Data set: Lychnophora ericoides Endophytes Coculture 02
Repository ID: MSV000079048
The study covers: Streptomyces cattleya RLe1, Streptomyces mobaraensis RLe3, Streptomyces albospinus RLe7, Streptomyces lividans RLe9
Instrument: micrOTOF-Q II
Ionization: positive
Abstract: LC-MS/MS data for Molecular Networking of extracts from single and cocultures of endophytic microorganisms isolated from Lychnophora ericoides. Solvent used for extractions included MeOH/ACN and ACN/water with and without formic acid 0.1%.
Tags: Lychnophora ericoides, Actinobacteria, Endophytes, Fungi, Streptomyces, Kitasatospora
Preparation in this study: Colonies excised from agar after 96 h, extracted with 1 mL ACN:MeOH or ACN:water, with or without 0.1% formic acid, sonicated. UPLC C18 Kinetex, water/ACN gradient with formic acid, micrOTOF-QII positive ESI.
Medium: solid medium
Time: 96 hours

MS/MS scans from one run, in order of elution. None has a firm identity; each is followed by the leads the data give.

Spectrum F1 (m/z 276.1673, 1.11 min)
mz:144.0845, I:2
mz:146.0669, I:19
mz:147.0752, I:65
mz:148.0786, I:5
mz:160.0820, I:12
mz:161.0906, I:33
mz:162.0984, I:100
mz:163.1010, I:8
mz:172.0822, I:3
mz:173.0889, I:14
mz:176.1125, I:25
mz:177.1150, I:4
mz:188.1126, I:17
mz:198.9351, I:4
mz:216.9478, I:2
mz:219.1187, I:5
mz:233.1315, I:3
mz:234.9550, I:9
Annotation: Fragments with one fitting formula: 161.0906 C6H13N2O3+, 147.0752 C5H11N2O3+. Tentative formulas, best first: C10H22N5O4+, score 0.11. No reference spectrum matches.

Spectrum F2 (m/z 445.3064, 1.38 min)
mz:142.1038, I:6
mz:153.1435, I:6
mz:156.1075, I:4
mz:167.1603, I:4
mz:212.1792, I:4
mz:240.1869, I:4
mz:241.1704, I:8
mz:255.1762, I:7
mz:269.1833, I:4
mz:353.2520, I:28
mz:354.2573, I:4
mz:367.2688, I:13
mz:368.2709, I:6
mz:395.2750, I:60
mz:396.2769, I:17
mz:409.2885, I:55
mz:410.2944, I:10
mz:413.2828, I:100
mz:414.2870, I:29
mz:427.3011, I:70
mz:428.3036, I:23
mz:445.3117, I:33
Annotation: Ion formula probably C26H41N2O4+.

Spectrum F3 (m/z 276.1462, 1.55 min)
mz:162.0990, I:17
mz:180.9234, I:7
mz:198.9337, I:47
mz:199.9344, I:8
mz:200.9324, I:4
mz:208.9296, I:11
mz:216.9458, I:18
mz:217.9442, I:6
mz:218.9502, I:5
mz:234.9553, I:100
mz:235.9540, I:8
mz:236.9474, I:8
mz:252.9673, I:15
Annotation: Likely inorganic or metal-containing ion. (p = 0.80)

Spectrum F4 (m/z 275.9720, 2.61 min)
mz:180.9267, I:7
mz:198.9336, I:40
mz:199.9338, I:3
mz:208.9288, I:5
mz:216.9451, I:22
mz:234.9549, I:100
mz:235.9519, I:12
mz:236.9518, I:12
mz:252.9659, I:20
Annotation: Likely inorganic or metal-containing ion. (p = 0.80)

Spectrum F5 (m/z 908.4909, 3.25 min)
mz:169.1048, I:27
mz:205.0929, I:26
mz:259.1024, I:41, id:C8H19O9+
mz:277.1111, I:84
mz:279.1275, I:38
mz:295.1218, I:56
mz:297.1363, I:68
mz:301.1157, I:32
mz:319.1220, I:44, id:C10H23O11+
mz:377.2440, I:34, id:C26H33O2+
mz:653.3469, I:31, id:C34H53O12+
mz:671.3594, I:65, id:C34H55O13+
mz:672.3622, I:27
mz:673.3727, I:35, id:C34H57O13+
mz:689.3710, I:100, id:C34H57O14+
mz:690.3724, I:42
mz:691.3835, I:44, id:C34H59O14+
mz:707.3822, I:63, id:C34H59O15+
mz:708.3840, I:31
mz:709.3953, I:29, id:C34H61O15+
mz:725.3910, I:37, id:C34H61O16+
mz:743.4038, I:28, id:C41H59O12+
Annotation: Tentatively CC1CC(N)C(O)C(OC2C=CC=CC=CC=CC=CC=CC=CC(C)C(O)C(C)C(C)OC(=O)CC(O)CC(O)CCC(O)C(O)CC(O)CC3(O)CC(O)C(C(=O)O)C(C2)O3)O1 or a related isomer (C47H73NO16, [M+H]+). (p = 0.51).
Ranked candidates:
- CC1C=CC=CC=CC=CC=CC=CC=CC(OC2CC(N)C(O)C(C)O2)CC2OC(O)(CC(O)CC(O)C(O)CCC(O)CC(O)CC(=O)OC(C)C(C)C1O)CC(O)C2C(=O)O as [M+H]+, p=0.16
- CC1CC(N)C(O)C(OC2C=CC=CC=CC=CC=CC=CC=CC(C)C(O)C(C)C(C)OC(=O)CC(O)CC(O)CCC(O)C(O)CC(O)CC3(O)CC(O)C(C(=O)O)C(C2)O3)O1 as [M+H]+, p=0.11
- Nystatin, CC1C=CC=CCCC=CC=CC=CC=CC(OC2OC(C)C(O)C(N)C2O)CC2OC(O)(CC(O)C(O)CCC(O)CC(O)CC(O)CC(=O)OC(C)C(C)C1O)CC(O)C2C(=O)O as [M+H-H2O]+, p=0.10
- something else, p=0.63

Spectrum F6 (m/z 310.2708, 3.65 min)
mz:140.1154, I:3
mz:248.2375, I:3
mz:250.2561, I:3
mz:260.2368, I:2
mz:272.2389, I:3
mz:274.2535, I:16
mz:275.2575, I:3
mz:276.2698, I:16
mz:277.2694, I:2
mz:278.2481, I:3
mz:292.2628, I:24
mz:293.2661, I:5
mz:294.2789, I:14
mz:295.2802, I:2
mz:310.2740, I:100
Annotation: Tentative formulas, best first: C19H36NO2+, score 0.79. The first would be C19H35NO2 as [M+H]+. Under C19H36NO2+: fragments: 292.2628 C19H34NO+, 278.2481 C18H32NO+, 274.2535 C19H32N+, 260.2368 C18H30N+, 248.2375 C17H30N+. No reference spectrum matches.

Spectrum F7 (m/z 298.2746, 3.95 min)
mz:260.2382, I:12
mz:261.2447, I:2
mz:262.2533, I:85, id:C18H32N+
mz:263.2420, I:39
mz:264.2424, I:7
mz:280.2639, I:100, id:C18H34NO+
mz:281.2667, I:17
mz:298.2735, I:57, id:C18H36NO2+ (precursor)
Annotation: A weak lead: SPB 18:2;O2, C18H35NO2, [M+H]+. (p = 0.58)

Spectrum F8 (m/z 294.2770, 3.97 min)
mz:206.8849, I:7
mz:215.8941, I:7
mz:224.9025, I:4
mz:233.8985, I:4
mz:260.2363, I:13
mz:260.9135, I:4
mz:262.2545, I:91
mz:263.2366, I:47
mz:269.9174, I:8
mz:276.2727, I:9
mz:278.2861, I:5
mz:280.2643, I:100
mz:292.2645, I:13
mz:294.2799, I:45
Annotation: Losses from the precursor: CH5N to 263.2366. Tentative formulas, best first: C19H36NO+, score 0.54. The first would be C19H35NO as [M+H]+. Under C19H36NO+: assigned ions: 280.2643 C18H34NO+, 263.2366 C18H31O+, 262.2545 C18H32N+, 260.2363 C18H30N+. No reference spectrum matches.
